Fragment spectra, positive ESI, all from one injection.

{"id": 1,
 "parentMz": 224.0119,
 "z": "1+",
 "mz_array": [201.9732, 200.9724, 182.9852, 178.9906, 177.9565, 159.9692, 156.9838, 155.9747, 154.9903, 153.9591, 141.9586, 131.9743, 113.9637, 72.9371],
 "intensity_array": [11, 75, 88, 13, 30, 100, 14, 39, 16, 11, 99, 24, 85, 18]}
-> Reads as inorganic or metal-containing ion. Retention time: 12.2 min.

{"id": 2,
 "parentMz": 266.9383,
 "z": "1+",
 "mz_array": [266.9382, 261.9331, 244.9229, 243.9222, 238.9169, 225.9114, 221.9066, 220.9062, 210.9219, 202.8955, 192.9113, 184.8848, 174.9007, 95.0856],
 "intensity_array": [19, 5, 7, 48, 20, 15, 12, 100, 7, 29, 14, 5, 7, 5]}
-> Reads as inorganic or metal-containing ion. Retention time: 12.2 min.

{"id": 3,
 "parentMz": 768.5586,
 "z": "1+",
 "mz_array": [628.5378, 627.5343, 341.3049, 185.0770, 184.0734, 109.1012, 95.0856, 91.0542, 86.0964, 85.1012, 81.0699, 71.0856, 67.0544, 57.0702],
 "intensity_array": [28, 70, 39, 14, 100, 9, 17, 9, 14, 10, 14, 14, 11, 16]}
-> Small ions: 109.1012 C8H13+, 95.0856 C7H11+, 91.0542 C7H7+, 86.0964 C5H12N+, 85.1012 C6H13+, 81.0699 C6H9+, 71.0856 C5H11+, 67.0544 C5H7+, 57.0702 C4H9+. Retention time: 12.2 min.

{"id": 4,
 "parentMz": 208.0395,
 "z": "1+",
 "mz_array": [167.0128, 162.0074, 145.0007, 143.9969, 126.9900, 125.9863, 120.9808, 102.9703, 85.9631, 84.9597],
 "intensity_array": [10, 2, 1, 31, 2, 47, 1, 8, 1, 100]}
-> Probably not a sample metabolite as such: calcium adduct ion, CaC7H10N3O2+. Retention time: 12.3 min.

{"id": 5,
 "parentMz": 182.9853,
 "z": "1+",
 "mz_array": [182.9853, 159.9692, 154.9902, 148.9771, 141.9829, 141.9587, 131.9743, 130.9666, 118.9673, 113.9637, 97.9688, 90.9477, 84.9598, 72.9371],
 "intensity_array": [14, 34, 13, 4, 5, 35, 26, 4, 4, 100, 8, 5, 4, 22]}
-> Reads as inorganic or metal-containing ion. Retention time: 12.3 min.

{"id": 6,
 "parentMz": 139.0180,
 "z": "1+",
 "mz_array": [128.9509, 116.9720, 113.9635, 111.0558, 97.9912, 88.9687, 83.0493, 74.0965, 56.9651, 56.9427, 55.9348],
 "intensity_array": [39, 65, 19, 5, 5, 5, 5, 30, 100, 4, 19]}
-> Reads as inorganic or metal-containing ion. Retention time: 12.3 min.

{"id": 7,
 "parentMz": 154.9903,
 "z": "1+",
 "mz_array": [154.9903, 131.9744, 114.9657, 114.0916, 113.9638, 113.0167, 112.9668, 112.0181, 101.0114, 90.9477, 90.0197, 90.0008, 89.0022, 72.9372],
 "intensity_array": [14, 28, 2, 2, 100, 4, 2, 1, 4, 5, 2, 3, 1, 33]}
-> Reads as inorganic or metal-containing ion. Retention time: 12.3 min.

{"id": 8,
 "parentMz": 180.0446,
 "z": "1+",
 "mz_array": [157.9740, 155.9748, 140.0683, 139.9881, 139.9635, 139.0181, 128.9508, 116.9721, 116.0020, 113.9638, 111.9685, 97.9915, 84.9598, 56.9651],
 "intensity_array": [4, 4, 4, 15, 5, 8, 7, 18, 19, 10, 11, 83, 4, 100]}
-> Probably not a sample metabolite as such: calcium adduct ion, CaC6H10N3O+. Retention time: 12.3 min.

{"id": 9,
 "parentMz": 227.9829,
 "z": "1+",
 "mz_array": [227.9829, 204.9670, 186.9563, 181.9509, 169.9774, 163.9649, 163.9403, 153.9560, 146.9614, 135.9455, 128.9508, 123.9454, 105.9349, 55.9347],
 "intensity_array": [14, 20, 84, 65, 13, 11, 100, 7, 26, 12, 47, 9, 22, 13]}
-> Reads as inorganic or metal-containing ion. Retention time: 12.3 min.

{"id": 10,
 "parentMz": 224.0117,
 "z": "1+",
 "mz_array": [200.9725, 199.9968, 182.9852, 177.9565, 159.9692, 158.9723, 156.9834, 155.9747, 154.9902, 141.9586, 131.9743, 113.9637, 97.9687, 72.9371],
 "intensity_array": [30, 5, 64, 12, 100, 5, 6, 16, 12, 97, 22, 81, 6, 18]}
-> Reads as inorganic or metal-containing ion. Retention time: 12.3 min.

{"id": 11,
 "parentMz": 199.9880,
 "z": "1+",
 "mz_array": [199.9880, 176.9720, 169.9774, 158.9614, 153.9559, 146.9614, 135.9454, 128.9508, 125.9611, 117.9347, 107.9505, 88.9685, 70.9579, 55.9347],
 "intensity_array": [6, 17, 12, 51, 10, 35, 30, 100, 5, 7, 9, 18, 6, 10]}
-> Reads as inorganic or metal-containing ion. Retention time: 12.3 min.

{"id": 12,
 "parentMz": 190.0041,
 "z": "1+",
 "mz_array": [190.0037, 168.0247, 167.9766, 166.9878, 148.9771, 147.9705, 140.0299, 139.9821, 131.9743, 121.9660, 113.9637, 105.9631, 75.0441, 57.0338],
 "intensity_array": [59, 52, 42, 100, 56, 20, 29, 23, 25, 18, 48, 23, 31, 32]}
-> Reads as inorganic or metal-containing ion. Retention time: 12.3 min.

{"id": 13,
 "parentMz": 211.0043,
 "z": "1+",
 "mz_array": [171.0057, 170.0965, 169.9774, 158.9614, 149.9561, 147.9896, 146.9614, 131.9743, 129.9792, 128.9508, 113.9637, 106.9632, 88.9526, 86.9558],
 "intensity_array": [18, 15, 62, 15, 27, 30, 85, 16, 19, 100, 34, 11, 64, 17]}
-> Reads as inorganic or metal-containing ion. Retention time: 12.3 min.

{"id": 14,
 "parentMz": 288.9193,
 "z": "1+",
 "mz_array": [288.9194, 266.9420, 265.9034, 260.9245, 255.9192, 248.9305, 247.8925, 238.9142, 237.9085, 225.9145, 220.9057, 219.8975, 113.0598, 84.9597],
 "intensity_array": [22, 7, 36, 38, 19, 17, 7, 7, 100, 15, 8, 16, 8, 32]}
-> Reads as inorganic or metal-containing ion. Retention time: 12.3 min.

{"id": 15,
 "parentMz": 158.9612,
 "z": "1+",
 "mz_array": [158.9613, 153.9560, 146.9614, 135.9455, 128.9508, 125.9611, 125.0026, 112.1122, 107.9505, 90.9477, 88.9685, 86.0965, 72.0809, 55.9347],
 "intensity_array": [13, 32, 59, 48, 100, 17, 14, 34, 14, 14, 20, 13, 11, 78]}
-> Reads as inorganic or metal-containing ion. Retention time: 12.3 min.

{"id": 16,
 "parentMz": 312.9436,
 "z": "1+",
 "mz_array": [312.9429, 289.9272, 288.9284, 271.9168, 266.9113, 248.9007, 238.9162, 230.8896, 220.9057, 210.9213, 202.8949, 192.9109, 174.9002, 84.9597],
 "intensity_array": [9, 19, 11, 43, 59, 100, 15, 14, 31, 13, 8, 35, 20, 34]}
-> Reads as inorganic or metal-containing ion. Retention time: 12.3 min.

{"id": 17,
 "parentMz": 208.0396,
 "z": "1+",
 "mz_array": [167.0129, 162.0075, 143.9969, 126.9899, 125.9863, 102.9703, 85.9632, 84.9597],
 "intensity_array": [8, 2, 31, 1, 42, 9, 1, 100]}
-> Probably not a sample metabolite as such: calcium adduct ion, CaC7H10N3O2+. Retention time: 12.4 min.

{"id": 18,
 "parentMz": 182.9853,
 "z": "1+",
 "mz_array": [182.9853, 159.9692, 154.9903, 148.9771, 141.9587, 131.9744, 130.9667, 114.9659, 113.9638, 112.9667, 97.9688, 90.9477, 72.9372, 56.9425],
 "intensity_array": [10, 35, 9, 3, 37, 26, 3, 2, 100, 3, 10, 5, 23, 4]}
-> Reads as inorganic or metal-containing ion. Retention time: 12.4 min.

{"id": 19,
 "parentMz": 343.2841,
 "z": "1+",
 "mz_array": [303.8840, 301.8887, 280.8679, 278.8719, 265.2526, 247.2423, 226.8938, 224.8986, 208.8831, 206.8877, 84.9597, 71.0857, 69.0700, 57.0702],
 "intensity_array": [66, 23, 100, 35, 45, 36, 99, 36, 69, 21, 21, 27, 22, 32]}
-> Tentative composition C20H39O4+. Some main peaks are unassigned, so the spectrum may be mixed. Retention time: 12.4 min.

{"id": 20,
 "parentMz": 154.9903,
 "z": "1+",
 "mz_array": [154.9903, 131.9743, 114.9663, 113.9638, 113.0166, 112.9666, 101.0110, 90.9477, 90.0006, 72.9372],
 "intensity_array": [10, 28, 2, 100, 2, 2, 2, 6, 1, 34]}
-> Reads as inorganic or metal-containing ion. Retention time: 12.4 min.

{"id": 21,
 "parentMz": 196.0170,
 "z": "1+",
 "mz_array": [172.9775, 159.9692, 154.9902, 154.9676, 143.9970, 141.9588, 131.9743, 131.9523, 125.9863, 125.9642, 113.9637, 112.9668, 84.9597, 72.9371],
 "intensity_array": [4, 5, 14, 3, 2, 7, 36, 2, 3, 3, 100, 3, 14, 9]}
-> Reads as inorganic or metal-containing ion. Retention time: 12.4 min.

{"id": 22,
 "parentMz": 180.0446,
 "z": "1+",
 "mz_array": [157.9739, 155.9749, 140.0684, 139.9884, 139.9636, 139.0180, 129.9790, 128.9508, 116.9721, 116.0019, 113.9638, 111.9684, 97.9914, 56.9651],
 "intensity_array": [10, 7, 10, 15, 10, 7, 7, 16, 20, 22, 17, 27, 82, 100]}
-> Probably not a sample metabolite as such: calcium adduct ion, CaC6H10N3O+. Retention time: 12.4 min.

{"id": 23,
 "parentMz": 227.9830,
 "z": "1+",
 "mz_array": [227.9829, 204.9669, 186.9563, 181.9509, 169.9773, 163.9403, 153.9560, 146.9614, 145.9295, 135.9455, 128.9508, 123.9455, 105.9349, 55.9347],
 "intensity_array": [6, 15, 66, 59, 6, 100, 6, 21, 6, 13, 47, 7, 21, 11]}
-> Reads as inorganic or metal-containing ion. Retention time: 12.4 min.

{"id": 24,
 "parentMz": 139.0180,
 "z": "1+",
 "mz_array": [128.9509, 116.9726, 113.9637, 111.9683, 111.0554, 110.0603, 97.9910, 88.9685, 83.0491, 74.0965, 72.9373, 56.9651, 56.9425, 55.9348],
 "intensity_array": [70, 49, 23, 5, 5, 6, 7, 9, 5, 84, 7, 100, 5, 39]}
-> Reads as inorganic or metal-containing ion. Retention time: 12.4 min.

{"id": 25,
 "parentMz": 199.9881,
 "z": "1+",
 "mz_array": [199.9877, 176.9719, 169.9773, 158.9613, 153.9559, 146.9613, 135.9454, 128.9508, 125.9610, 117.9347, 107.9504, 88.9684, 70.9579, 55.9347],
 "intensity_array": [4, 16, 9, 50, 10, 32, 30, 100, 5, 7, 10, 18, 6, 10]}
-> Reads as inorganic or metal-containing ion. Retention time: 12.4 min.

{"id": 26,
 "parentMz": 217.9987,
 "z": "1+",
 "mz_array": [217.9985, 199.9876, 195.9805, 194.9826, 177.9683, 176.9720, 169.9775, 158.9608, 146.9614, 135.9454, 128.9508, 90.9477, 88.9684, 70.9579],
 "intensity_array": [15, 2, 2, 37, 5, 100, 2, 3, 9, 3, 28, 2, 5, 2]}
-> Reads as inorganic or metal-containing ion. Retention time: 12.4 min.

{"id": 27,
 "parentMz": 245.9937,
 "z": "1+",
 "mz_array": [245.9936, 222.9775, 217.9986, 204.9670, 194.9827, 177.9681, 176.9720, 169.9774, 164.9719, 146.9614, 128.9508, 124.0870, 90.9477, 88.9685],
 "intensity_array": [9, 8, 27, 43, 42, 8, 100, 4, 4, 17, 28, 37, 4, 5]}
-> Reads as inorganic or metal-containing ion. Retention time: 12.4 min.

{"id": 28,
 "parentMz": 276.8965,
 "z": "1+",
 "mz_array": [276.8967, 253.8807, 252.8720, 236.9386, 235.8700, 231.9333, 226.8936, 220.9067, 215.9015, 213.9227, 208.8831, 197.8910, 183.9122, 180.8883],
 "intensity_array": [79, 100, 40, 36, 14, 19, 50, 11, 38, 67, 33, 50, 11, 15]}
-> Reads as inorganic or metal-containing ion. Retention time: 12.4 min.

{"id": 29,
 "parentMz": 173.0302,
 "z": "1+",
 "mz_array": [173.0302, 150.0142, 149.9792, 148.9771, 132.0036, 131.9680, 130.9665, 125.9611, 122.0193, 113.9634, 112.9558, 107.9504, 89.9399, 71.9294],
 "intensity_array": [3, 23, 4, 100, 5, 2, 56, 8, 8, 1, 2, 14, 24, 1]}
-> Reads as inorganic or metal-containing ion. Retention time: 12.4 min.

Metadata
Species: Baboon
Acquired on: Q Exactive
Preparation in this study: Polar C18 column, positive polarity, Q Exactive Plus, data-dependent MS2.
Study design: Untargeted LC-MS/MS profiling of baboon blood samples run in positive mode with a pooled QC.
Material: blood
Method: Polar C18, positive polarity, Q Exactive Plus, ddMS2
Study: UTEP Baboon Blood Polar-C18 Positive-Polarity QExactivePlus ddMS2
